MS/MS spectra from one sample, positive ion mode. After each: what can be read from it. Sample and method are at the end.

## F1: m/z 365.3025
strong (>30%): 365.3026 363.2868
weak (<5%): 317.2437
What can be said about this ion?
Tentative composition C21H42NaO3+. A better scan would help confirm this. Observed at 10.1 min.

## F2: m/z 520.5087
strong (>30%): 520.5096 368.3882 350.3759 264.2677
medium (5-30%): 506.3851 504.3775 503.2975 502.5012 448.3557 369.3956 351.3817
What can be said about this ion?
The ion is C34H66NO2+. A better scan would help confirm this. Observed at 10.2 min.

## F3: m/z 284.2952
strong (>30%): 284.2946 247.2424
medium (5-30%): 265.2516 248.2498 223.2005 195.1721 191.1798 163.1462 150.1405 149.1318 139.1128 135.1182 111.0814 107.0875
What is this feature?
The ion is C18H38NO+. A better scan would help confirm this. Observed at 10.2 min.

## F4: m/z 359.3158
strong (>30%): 341.3052 [C21H41O3+ (loss of H2O)] 267.2685 [C18H35O+ (loss of C3H8O3)]
medium (5-30%): 342.3094 285.2796 [C18H37O2+ (loss of C3H6O2)] 268.2729 137.1330 [C10H17+] 111.1160 [C8H15+] 109.1004 [C8H13+] 97.0993 95.0868
weak (<5%): 343.3115 286.2798 151.1486 [C11H19+] 123.1162
What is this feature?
Likely the lipid MG 18:0 (C21H42O4, [M+H]+). Observed at 10.3 min.

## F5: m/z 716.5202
strong (>30%): 307.2819 306.2800 [C20H36NO+]
medium (5-30%): 354.2733 313.2746 [C19H37O3+] 309.3005 308.2927 282.2792 [C18H36NO+] 184.0709
weak (<5%): 714.5613 305.3095 304.2630 [C20H34NO+] 282.3213 264.2768
Identity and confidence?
Ion C39H75NO8P+, likely [M+H]+ of C39H74NO8P; structure open. Class: Glycerophospholipids. A better scan would help confirm this. Observed at 10.3 min.
Candidates for C39H74NO8P [M+H]+, with the chance of each: 0.30 LNAPE 16:0/N-18:2, CCCCCC=CCC=CCCCCCCCC(=O)NCCOP(=O)(O)OCC(O)COC(=O)CCCCCCCCCCCCCCC; 0.03 CCCCCC=CCC=CCCCCCCCC(=O)NCCOP(=O)(O)OCC(COCCCCCCCCCCCCCC)OC(C)=O; 0.03 CCCCCC=CCC=CCCCCCCCC(=O)OCC(O)COP(=O)(O)OCCNC(=O)CCCCCCCCCCCCCCC; 0.64 something else

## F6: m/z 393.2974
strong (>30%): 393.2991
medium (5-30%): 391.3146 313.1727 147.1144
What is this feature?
The ion is C22H42NaO4+. This ion alone may not settle the call. Observed at 10.3 min.

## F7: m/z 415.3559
strong (>30%): 151.0752 [C9H11O2+]
medium (5-30%): 415.3540 [precursor] 205.1231 [C13H17O2+] 192.1147 [C12H16O2+•] 191.1067 [C12H15O2+] 152.0781
weak (<5%): 413.3795 349.1742 344.3280 331.1683 165.0926 135.1149 135.0811 [C9H11O+] 123.9644
What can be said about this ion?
Tentative composition C28H47O2+. Class: Prenol lipids. Observed at 10.3 min.
Candidates for C28H46O2 [M+H]+, with the chance of each: 0.28 CC(C)=CCCC(C)CCCC(C)CCCC1(C)CCc2cc(O)c(C)c(C)c2O1; 0.13 CC(C)=CCCC(C)CCCC(C)CCCC1(C)CCc2c(C)c(O)cc(C)c2O1; 0.59 something else

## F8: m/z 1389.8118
strong (>30%): 512.1978 204.0874 [C8H14NO5+]
medium (5-30%): 878.6162 [C46H88NO14+] 537.5070 536.5044 518.4943 [C34H64NO2+] 513.2015 367.1428 366.1402 [C14H24NO10+] 350.1451 [C14H24NO9+] 205.0899 186.0767 [C8H12NO4+] 168.0649 [C8H10NO3+] 138.0556 [C7H8NO2+]
Annotation?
Tentatively Fuc-GA1 t18:0/16:1, CCCCCCC=CCCCCCCCC(=O)NC(COC1OC(CO)C(OC2OC(CO)C(OC3OC(CO)C(O)C(OC4OC(CO)C(O)C(O)C4OC4OC(C)C(O)C(O)C4O)C3NC(C)=O)C(O)C2O)C(O)C1O)C(O)C(O)CCCCCCCCCCCCCC or a related isomer (C66H120N2O28, [M+H]+). Class: Sphingolipids. Observed at 10.3 min.
Candidates for C66H120N2O28 [M+H]+, with the chance of each: 0.15 Fuc-GA1 t18:0/16:1, CCCCCCC=CCCCCCCCC(=O)NC(COC1OC(CO)C(OC2OC(CO)C(OC3OC(CO)C(O)C(OC4OC(CO)C(O)C(O)C4OC4OC(C)C(O)C(O)C4O)C3NC(C)=O)C(O)C2O)C(O)C1O)C(O)C(O)CCCCCCCCCCCCCC; 0.85 something else

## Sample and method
Species: Homo sapiens
Instrument: maXis
Study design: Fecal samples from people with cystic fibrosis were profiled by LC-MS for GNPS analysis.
Clinical group: cystic fibrosis
Material: feces
Study: CF Fecal study
